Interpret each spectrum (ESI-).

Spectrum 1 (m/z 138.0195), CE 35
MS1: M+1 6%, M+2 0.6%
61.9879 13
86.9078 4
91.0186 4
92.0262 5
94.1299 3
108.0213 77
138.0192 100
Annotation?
Ion formula C6H4NO3-; adduct and structure open. RT 22.3 min.

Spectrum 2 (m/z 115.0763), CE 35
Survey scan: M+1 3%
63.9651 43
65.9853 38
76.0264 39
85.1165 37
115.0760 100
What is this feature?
Tentative composition C6H11O2-. This scan alone may not settle the call. Much of the strong signal is not assigned to this ion. RT 22.4 min.

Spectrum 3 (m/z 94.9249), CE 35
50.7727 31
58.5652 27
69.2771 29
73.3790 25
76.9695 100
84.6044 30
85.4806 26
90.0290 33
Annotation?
Likely inorganic or metal-containing ion. This scan alone may not settle the call. Estimated probability 0.78. RT 22.4 min.

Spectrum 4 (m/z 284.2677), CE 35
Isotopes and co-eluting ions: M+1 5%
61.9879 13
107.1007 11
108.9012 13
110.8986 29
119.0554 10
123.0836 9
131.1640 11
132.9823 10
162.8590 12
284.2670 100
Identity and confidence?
Tentative composition C18H35O2-. The selected precursor is its M+1 isotope peak. RT 22.4 min.

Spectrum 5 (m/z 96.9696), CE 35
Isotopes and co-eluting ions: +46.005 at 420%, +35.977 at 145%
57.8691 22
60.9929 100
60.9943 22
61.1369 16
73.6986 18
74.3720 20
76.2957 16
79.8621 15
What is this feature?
Tentative composition CH2ClO3-. This scan alone may not settle the call. RT 22.4 min.

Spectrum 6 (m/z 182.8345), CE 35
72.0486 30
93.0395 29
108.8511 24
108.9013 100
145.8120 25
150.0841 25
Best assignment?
Likely inorganic or metal-containing ion. This scan alone may not settle the call. Estimated probability 0.78. RT 22.4 min.

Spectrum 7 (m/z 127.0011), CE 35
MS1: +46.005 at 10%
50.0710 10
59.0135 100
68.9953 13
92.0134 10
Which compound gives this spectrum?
Tentative composition C3H2F3O2-. This scan alone may not settle the call. Much of the strong signal is not assigned to this ion. RT 22.4 min.

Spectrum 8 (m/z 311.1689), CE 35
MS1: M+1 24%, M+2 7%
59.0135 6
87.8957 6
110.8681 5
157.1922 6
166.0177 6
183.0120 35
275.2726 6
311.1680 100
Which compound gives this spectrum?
Ion C17H27O3S-, likely [M-H]- of C17H28O3S; structure open. This scan alone may not settle the call. Estimated probability 0.89. RT 22.4 min.
Possible structures for C17H28O3S [M-H]- (probability): 4-undecan-3-ylbenzenesulfonic acid, CCCCCCCCC(CC)c1ccc(S(=O)(=O)O)cc1: 0.05 | C11-LAS, CCCCCCC(CCCC)c1ccc(S(=O)(=O)O)cc1: 0.05 | 4-undecan-4-ylbenzenesulfonic acid, CCCCCCCC(CCC)c1ccc(S(=O)(=O)O)cc1 (in silico): 0.03 | 4-undecylbenzenesulfonic acid, CCCCCCCCCCCc1ccc(S(=O)(=O)O)cc1: 0.03 | other: 0.84
Annotated peaks: 59.0135 = C2H3O2- | 183.0120 = C8H7O3S- | 311.1680 = precursor

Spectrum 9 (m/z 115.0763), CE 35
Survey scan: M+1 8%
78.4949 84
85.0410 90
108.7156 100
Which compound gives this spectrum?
Tentative composition C6H11O2-. This scan alone may not settle the call. Much of the strong signal is not assigned to this ion. RT 22.4 min.

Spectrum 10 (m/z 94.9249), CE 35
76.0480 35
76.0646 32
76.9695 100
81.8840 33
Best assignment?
Likely inorganic or metal-containing ion. This scan alone may not settle the call. Estimated probability 0.78. RT 22.5 min.

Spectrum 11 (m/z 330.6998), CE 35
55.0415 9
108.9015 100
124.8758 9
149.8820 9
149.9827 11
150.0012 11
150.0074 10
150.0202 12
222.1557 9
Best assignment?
Likely inorganic or metal-containing ion. Estimated probability 0.80. RT 22.5 min.

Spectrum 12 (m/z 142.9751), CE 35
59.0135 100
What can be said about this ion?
Tentative composition C2H4ClO5-. Another ion of the same compound would help confirm this. Estimated probability 0.72. The spectrum may be mixed. RT 22.5 min.

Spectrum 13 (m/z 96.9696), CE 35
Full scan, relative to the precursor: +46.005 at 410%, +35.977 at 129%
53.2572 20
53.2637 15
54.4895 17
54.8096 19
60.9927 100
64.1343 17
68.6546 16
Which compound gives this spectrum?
Tentative composition CH2ClO3-. This scan alone may not settle the call. Much of the strong signal is not assigned to this ion. RT 22.5 min.

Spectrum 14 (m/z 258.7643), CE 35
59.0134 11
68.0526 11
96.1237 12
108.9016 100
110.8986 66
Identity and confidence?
Likely inorganic or metal-containing ion. Estimated probability 0.65. RT 22.5 min.

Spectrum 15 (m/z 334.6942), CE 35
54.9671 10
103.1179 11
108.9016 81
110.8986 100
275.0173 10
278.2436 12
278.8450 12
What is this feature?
Likely inorganic or metal-containing ion. Estimated probability 0.65. RT 22.5 min.

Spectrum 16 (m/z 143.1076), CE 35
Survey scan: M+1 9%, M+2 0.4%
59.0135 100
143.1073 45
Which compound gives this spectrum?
Ion C8H15O2-, likely [M-H]- of C8H16O2; structure open. This scan alone may not settle the call. Estimated probability 0.76. RT 22.5 min.
Possible structures for C8H16O2 [M-H]- (probability): Hexyl acetate, CCCCCCOC(C)=O: 0.22 | other: 0.78
Annotated peaks: 59.0135 = C2H3O2- (loss of C6H12) | 143.1073 = precursor

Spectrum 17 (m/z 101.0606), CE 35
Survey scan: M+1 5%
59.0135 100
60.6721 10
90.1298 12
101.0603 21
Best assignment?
Ion C5H9O2-, likely [M-H]- of C5H10O2; structure open. This scan alone may not settle the call. Estimated probability 0.77. RT 22.5 min.
Annotated peaks: 59.0135 = C2H3O2- (loss of C3H6) | 101.0603 = precursor

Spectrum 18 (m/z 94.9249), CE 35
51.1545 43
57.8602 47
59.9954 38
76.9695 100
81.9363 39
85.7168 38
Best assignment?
Likely inorganic or metal-containing ion. This scan alone may not settle the call. Estimated probability 0.78. RT 22.5 min.

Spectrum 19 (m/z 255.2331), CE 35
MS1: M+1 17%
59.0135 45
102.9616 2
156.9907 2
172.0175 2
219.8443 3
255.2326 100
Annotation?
[M-H]- of C16H32O2; a weak lead is Palmitic acid, CCCCCCCCCCCCCCCC(=O)O or something close to it. Estimated probability 0.53. RT 22.6 min.
Possible structures for C16H32O2 [M-H]- (probability): Palmitic acid, CCCCCCCCCCCCCCCC(=O)O: 0.27 | other: 0.73
Annotated peaks: 59.0135 = C2H3O2- | 255.2326 = precursor

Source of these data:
Species: Vibrio cholerae
Mass spectrometer: Thermo Fusion Orbitrap
Strain: N16961 background
Method: hilic neg
Material: bacterial cells
Project: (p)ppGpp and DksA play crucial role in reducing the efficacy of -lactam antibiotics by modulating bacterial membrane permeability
